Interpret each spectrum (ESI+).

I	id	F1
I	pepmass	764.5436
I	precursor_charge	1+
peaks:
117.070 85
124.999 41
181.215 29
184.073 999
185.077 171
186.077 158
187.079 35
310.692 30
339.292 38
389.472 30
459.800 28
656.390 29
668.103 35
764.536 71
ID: Tentative composition C40H79NO10P+. This scan alone may not settle the call. Confidence 0.73. Retention time: 2819 s.
Annotated peaks: 117.070 C9H9+; 124.999 C2H6O4P+; 184.073 C5H15NO4P+; 764.536 C40H79NO10P+ (precursor)

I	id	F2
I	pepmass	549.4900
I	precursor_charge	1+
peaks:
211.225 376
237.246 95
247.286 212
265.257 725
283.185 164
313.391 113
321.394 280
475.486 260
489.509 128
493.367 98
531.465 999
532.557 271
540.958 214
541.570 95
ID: Composition C35H65O4+; not identified further. This scan alone may not settle the call. Retention time: 2724 s.

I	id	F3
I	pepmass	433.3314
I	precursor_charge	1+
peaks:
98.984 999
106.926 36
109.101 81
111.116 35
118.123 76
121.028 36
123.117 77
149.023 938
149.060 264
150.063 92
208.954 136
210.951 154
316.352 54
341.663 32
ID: Tentative composition C27H45O4+. Retention time: 2857 s.

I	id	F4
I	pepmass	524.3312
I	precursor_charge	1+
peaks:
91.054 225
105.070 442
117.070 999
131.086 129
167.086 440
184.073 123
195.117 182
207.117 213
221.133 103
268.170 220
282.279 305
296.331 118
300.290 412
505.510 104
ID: Low-mass fragments fit 131.086 C10H11+, 117.070 C9H9+, 105.070 C8H9+, 91.054 C7H7+. Often a marker: 91.054 (benzyl or tropylium); isomers are possible. Formula: undetermined. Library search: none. Retention time: 2837 s.

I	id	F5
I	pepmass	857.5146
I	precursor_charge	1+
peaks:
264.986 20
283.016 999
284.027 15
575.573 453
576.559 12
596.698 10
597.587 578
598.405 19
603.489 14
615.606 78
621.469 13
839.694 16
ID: Likely the lipid PI 34:2 (C43H79O13P, [M+Na]+). Confidence 0.81. Retention time: 2800 s.
Annotated peaks: 575.573 C37H76NaO2+

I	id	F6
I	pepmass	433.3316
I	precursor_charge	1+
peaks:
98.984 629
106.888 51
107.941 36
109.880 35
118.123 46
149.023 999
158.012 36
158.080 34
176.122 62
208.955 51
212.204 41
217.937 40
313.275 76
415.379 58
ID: Tentative composition C27H45O4+. Confidence 0.58. Retention time: 2795 s.
Annotated peaks: 149.023 C8H5O3+; 313.275 C19H37O3+ (C8H8O lost)
Structure candidates for C27H44O4 [M+H]+, most likely first: 2-O-decyl 1-O-nonyl benzene-1,2-dicarboxylate, CCCCCCCCCCOC(=O)c1ccccc1C(=O)OCCCCCCCCC 0.16; not listed 0.84

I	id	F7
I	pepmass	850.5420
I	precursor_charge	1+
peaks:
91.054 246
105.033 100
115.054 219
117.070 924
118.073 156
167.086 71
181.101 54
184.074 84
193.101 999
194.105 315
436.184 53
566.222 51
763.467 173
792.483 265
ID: Low-mass fragments fit 117.070 C9H9+, 115.054 C9H7+, 91.054 C7H7+. Often a marker: 91.054 (benzyl or tropylium); isomers are possible. Formula: undetermined. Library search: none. Retention time: 2737 s.

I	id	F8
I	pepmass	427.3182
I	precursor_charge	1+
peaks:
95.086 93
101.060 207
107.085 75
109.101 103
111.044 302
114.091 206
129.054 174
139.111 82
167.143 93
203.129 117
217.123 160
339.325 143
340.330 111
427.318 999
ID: Tentative composition C26H44NaO3+. This ion alone may not settle the call. Confidence 0.60. Retention time: 2831 s.
Annotated peaks: 95.086 C7H11+; 101.060 C5H9O2+; 107.085 C8H11+; 109.101 C8H13+; 111.044 C6H7O2+; 129.054 C6H9O3+; 167.143 C11H19O+; 217.123 C14H17O2+; 339.325 C22H43O2+ (C4HNaO lost); 427.318 C26H44NaO3+ (precursor)

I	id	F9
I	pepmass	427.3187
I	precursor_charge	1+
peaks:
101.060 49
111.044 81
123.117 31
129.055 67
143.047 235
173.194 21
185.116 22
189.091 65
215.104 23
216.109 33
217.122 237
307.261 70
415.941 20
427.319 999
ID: Tentative composition C26H44NaO3+. Confidence 0.57. Retention time: 2750 s.
Annotated peaks: 101.060 C5H9O2+; 111.044 C6H7O2+; 123.117 C9H15+; 129.055 C6H9O3+; 143.047 C8H8NaO+; 185.116 C10H17O3+; 189.091 C12H13O2+; 215.104 C12H16NaO2+; 217.122 C14H17O2+; 307.261 C18H36NaO2+ (C8H8O lost); 427.319 C26H44NaO3+ (precursor)
Structure candidates for C26H44O3 [M+Na]+, most likely first: 1-(4-hydroxyphenyl)ethyl octadecanoate, CCCCCCCCCCCCCCCCCC(=O)OC(C)c1ccc(O)cc1 0.24; not listed 0.76

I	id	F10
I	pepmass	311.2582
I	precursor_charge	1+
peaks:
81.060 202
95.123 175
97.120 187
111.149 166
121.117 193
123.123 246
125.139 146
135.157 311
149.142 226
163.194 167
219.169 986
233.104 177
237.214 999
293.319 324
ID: Tentative composition C19H35O3+. Some main peaks are unassigned, so the spectrum may be mixed. Retention time: 2761 s.

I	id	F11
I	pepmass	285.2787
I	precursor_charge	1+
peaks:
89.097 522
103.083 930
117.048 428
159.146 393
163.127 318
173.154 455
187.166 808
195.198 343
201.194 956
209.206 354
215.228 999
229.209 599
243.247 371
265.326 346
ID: Tentative composition C18H37O2+. Some main peaks are unassigned, so the spectrum may be mixed. Retention time: 2775 s.

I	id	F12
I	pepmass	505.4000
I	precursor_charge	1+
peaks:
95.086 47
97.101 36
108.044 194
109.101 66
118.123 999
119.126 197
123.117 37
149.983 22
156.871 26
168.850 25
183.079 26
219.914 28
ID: Tentative formulas, best first: C30H53N2O4+ (score 0.85, explains 69%). The first would be C30H52N2O4 as [M+H]+. If C30H53N2O4+: fragment formulas: 118.123 C6H16NO+, 109.101 C8H13+, 108.044 C6H6NO+, 95.086 C7H11+. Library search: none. Retention time: 2831 s.

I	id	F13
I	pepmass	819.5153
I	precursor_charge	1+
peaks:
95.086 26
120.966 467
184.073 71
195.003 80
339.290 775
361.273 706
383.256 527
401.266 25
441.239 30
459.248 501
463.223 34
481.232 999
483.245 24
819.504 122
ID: Likely formula C44H77O10P ([M+Na]+, ion C44H77NaO10P+). Confidence 0.73. Retention time: 2863 s.
Annotated peaks: 195.003 C3H9NaO6P+; 339.290 C21H39O3+; 459.248 C21H41NaO7P+

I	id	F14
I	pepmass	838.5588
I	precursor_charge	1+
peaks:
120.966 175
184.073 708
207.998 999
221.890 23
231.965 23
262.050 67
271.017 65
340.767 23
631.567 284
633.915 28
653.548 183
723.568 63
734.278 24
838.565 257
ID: A weak lead: PS 40:5, C46H80NO10P, [M+H]+. This scan alone may not settle the call. Confidence 0.58. Retention time: 2785 s.
Annotated peaks: 184.073 C5H15NO4P+; 271.017 C14H8O4P+; 631.567 C41H75O4+; 723.568 C43H80O6P+ (C3HNO4 lost); 838.565 C46H81NO10P+ (precursor)

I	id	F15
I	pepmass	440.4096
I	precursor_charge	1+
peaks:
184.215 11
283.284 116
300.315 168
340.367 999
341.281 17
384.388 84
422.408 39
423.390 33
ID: Composition C27H54NO3+; not identified further. This scan alone may not settle the call. Retention time: 2812 s.

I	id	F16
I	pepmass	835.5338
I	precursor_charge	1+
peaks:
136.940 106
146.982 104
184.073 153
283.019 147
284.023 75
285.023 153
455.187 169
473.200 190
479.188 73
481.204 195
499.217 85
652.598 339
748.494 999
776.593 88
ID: Composition C43H80O13P+; not identified further. This ion alone may not settle the call. Retention time: 2801 s.

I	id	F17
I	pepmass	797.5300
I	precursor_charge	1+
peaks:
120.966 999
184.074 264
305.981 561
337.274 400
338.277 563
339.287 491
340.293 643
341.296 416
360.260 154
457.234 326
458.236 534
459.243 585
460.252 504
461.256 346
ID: Tentative composition C44H78O10P+. This ion alone may not settle the call. Some main peaks are unassigned, so the spectrum may be mixed. Retention time: 2854 s.

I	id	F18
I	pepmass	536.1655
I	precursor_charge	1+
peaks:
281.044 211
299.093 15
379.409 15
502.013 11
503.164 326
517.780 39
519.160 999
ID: Likely siloxane background ion. This scan alone may not settle the call. Confidence 0.93. Retention time: 2728 s.

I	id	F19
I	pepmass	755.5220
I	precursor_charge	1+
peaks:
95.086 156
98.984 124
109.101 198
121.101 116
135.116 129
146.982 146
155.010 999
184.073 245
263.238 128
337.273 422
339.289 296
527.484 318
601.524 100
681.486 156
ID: Tentative composition C42H76O9P+. Retention time: 2827 s.
Annotated peaks: 95.086 C7H11+; 98.984 H4O4P+; 109.101 C8H13+; 121.101 C9H13+; 135.116 C10H15+; 155.010 C3H8O5P+; 184.073 C9H12O4+•; 263.238 C18H31O+; 337.273 C21H37O3+; 339.289 C21H39O3+; 527.484 C36H63O2+; 681.486 C39H70O7P+ (C3H6O2 lost)

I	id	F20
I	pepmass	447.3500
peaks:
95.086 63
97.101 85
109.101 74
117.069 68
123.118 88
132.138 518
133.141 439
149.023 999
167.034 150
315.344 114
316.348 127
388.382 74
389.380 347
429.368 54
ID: Low-mass fragments fit 132.138 C7H18NO+, 123.118 C9H15+, 109.101 C8H13+, 97.101 C7H13+, 95.086 C7H11+. Formula: undetermined. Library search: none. Retention time: 2817 s.

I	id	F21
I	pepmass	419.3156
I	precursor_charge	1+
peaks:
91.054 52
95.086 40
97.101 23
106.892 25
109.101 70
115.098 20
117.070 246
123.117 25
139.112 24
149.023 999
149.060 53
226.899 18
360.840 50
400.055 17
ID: Likely formula C26H42O4 ([M+H]+, ion C26H43O4+). Likely class: Benzene and substituted derivatives. Confidence 0.76. Retention time: 2784 s.
Annotated peaks: 91.054 C7H7+; 109.101 C8H13+; 117.070 C9H9+; 149.023 C8H5O3+; 149.060 C9H9O2+

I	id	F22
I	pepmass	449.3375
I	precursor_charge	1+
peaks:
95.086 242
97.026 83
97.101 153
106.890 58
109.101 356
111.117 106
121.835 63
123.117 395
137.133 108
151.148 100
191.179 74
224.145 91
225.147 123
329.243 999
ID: Tentative composition C26H45N2O4+. Confidence 0.70. Retention time: 2770 s.
Annotated peaks: 95.086 C7H11+; 97.101 C7H13+; 109.101 C8H13+; 111.117 C8H15+; 123.117 C9H15+; 137.133 C10H17+; 151.148 C11H19+; 191.179 C14H23+; 224.145 C16H18N+; 225.147 C13H21O3+; 329.243 C17H33N2O4+ (C9H12 lost)

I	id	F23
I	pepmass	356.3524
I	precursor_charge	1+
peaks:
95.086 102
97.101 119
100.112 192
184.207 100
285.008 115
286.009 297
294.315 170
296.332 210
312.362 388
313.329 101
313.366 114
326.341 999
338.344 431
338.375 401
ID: Likely formula C22H45NO2 ([M+H]+, ion C22H46NO2+). Confidence 0.89. Retention time: 2871 s.
Annotated peaks: 95.086 C7H11+; 97.101 C7H13+; 100.112 C6H14N+; 184.207 C12H26N+ (C10H20O2 lost); 294.315 C20H40N+ (C2H6O2 lost); 296.332 C20H42N+ (C2H4O2 lost); 312.362 C21H46N+ (CO2 lost); 326.341 C21H44NO+ (CH2O lost); 338.344 C22H44NO+ (H2O lost)
Structure candidates for C22H45NO2 [M+H]+, most likely first: n-oleyldiethanolamine, CCCCCCCCC=CCCCCCCCCN(CCO)CCO 0.12; not listed 0.88

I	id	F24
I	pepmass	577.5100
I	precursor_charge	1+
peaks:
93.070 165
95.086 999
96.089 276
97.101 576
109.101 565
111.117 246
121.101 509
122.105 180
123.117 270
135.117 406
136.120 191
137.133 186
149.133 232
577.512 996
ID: Low-mass fragments fit 149.133 C11H17+, 137.133 C10H17+, 135.117 C10H15+, 123.117 C9H15+, 121.101 C9H13+, 111.117 C8H15+, 109.101 C8H13+, 97.101 C7H13+, 95.086 C7H11+, 93.070 C7H9+. Tentative formulas, best first: C37H70O2P+ (score 0.52, explains 72%); C39H65N2O+ (score 0.47, explains 72%). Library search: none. Retention time: 2876 s.

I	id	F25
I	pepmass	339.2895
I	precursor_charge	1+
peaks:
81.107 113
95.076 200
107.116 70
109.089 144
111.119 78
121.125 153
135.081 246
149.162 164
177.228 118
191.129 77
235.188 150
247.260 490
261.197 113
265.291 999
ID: Composition C21H39O3+; not identified further. This scan alone may not settle the call. Retention time: 2840 s.

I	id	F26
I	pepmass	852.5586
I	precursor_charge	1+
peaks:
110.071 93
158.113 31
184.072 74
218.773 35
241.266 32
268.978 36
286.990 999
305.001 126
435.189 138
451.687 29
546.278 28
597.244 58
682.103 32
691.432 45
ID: Composition C43H83NO13P+; not identified further. This ion alone may not settle the call. Retention time: 2796 s.

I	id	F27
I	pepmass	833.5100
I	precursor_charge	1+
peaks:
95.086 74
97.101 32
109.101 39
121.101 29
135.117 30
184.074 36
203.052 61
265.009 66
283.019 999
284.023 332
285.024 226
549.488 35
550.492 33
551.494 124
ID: Tentative composition C41H79NaO13P+. Likely class: Glycerophospholipids. Confidence 0.54. Retention time: 2777 s.
Annotated peaks: 95.086 C7H11+; 203.052 C6H12NaO6+; 265.009 C6H11NaO8P+; 283.019 C6H13NaO9P+

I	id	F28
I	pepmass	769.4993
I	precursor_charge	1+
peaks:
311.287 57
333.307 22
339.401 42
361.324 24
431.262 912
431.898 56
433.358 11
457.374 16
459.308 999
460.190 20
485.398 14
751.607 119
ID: Tentative composition C40H75NaO10P+. This ion alone may not settle the call. Retention time: 2749 s.

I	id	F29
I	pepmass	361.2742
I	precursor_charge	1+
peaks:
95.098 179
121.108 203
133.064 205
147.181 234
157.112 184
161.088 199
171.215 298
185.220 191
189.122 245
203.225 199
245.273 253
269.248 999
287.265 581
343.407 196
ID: Tentative composition C23H37O3+. Some main peaks are unassigned, so the spectrum may be mixed. Retention time: 2864 s.

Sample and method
Source: Homo sapiens
Mass spectrometer: LTQ Orbitrap Velos
Sample: time: 36 h; treatment: icMERS-CoV infection; material: primary human airway epithelial cells; method: lipidomics, positive mode, LC-MS/MS, LTQ Orbitrap Velos; extract: MPLEx chloroform/methanol, lipid phase
Dataset: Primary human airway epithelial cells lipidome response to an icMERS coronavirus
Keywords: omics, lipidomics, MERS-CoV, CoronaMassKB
